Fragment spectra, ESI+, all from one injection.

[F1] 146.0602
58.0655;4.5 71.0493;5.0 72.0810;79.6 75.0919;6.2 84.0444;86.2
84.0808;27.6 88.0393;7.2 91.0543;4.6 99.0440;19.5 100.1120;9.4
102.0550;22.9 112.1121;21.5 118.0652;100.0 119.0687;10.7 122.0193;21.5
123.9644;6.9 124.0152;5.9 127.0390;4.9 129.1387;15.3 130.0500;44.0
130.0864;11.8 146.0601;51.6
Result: Fragment formulas: 118.0652 C8H8N+, 91.0543 C7H7+. Ion formula C9H8NO+; adduct and structure open. May be an in-source fragment. Much of the strong signal is not assigned to this ion. Elutes at 1.1 min.

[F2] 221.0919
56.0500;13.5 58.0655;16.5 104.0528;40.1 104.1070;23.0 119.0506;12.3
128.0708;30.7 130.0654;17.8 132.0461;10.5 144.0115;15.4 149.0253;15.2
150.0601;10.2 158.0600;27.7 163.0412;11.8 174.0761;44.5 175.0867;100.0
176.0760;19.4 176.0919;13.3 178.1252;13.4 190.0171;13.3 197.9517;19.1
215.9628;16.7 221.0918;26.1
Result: Assigned ions: 175.0867 C10H11N2O+, 158.0600 C10H8NO+, 128.0708 C6H10NO2+. C11H13N2O3+; most likely C11H12N2O3 as [M+H]+. No structure assigned. Elutes at 1.2 min.

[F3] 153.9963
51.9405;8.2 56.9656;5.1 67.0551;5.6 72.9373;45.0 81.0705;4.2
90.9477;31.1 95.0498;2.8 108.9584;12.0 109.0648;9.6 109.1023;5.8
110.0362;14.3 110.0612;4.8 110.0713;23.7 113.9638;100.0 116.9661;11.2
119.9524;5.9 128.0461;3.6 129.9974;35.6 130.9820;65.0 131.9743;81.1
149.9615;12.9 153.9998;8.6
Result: Likely inorganic or metal-containing ion. Elutes at 1.0 min.

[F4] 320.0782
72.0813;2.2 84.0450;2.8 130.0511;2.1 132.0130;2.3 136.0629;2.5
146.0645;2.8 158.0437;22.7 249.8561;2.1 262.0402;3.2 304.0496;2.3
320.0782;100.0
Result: Main product ions: 304.0496 C10H11N5NaO3S+, 158.0437 C5H5N5Na+, 84.0450 C4H6NO+. [M+Na]+ of C11H15N5O3S; best candidate, uncertain: 5'-methylthioadenosine, CSCC1OC(n2cnc3c(N)ncnc32)C(O)C1O. Elutes at 1.2 min.
Chance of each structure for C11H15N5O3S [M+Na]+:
  5'-methylthioadenosine, CSCC1OC(n2cnc3c(N)ncnc32)C(O)C1O (0.62)
  none of these (0.38)

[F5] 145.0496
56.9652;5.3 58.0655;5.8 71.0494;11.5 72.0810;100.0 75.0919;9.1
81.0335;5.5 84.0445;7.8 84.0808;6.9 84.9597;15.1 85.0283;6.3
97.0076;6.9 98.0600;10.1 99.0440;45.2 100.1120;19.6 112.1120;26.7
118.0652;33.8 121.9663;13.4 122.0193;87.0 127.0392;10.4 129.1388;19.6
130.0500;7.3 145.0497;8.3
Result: Main product ions: 99.0440 C5H7O2+, 71.0494 C4H7O+. Ion formula C6H9O4+; adduct and structure open. Much of the strong signal is not assigned to this ion. Elutes at 1.2 min.

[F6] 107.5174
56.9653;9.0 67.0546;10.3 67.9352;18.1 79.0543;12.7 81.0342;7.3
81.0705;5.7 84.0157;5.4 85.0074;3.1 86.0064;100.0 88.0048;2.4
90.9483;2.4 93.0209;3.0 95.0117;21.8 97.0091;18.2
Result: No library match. Formula: undetermined. Elutes at 1.3 min.

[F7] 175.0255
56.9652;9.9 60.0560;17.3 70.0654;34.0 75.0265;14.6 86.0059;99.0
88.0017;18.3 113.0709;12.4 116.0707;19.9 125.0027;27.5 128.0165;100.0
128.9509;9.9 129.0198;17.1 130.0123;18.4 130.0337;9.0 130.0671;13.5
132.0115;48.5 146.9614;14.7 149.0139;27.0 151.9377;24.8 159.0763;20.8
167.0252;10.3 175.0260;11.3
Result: C6H8NO3S+; most likely C6H7NO3S as [M+H]+. No structure assigned. The selected precursor is its M+1 isotope peak. Elutes at 1.1 min.

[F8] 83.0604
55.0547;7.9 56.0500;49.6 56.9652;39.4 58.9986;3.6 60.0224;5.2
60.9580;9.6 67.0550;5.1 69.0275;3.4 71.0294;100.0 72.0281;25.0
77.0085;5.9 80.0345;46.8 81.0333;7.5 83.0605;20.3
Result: Tentative composition C4H7N2+. The call may need more than this one scan. Much of the strong signal is not assigned to this ion. Elutes at 1.1 min.

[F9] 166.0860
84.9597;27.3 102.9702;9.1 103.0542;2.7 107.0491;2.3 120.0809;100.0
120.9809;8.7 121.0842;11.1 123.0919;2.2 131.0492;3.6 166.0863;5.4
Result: Likely Phenylalanine, NC(Cc1ccccc1)C(=O)O (C9H11NO2, [M+H]+). Elutes at 1.0 min.
Chance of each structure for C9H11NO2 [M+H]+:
  Phenylalanine, NC(Cc1ccccc1)C(=O)O (0.88)
  none of these (0.12)

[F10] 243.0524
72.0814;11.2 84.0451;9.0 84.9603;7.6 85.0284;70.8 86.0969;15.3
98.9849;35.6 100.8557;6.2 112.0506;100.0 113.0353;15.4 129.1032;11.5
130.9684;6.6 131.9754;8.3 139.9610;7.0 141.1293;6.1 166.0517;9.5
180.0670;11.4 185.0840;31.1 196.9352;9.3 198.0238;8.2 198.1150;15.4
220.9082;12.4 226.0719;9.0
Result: Ion formula C11H12KN2O2+; adduct and structure open. Another ion of the same compound would help confirm this. Elutes at 1.2 min.

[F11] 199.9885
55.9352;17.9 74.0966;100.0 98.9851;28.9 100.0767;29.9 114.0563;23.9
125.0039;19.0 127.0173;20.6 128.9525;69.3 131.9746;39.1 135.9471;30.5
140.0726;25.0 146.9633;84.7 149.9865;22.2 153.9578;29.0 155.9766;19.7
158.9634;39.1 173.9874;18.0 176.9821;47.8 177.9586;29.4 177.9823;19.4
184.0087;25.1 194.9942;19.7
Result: Likely inorganic or metal-containing ion. Elutes at 1.3 min.

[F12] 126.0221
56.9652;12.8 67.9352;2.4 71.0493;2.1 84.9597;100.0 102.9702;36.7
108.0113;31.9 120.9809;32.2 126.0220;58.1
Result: Ion formula C2H8NO3S+; adduct and structure open. Much of the strong signal is not assigned to this ion. Elutes at 1.1 min.

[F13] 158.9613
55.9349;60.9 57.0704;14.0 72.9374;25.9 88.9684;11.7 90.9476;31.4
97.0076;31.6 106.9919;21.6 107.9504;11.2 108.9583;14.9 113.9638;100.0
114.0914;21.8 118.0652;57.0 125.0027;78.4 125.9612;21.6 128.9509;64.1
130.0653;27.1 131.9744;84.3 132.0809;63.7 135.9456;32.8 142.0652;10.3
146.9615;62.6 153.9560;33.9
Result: Likely inorganic or metal-containing ion. Elutes at 1.1 min.

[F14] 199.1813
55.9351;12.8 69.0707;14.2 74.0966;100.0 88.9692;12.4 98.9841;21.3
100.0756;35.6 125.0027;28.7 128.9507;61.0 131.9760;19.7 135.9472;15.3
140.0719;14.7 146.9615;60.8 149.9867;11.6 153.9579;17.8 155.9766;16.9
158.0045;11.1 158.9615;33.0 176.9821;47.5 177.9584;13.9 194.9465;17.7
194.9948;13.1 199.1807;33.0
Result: Peaks explained: 100.0756 C5H10NO+, 74.0966 C4H12N+. C11H23N2O+; most likely C11H22N2O as [M+H]+. No structure assigned. Much of the strong signal is not assigned to this ion. Elutes at 1.3 min.

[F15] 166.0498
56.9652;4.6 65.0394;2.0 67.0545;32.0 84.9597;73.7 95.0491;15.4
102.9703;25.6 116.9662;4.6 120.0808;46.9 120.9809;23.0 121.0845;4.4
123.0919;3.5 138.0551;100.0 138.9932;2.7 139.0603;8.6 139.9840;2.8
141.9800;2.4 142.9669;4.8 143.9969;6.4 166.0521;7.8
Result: Tentative composition C8H8NO3+. The call may need more than this one scan. Much of the strong signal is not assigned to this ion. Elutes at 1.3 min.

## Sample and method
Source: Mus musculus
Instrument: Q-Exactive
Preparation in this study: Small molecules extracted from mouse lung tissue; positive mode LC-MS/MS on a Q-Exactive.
This injection: medium: high-fat diet; material: lung tissue; treatment: air control; setting: On counter; latitude and longitude as deposited: 32.84 N, 117.26 W; time: 4 weeks; genotype: LDLR knockout; method: positive mode LC-MS/MS, Q-Exactive
Data set: Mouse Lung Tissue Extract
MassIVE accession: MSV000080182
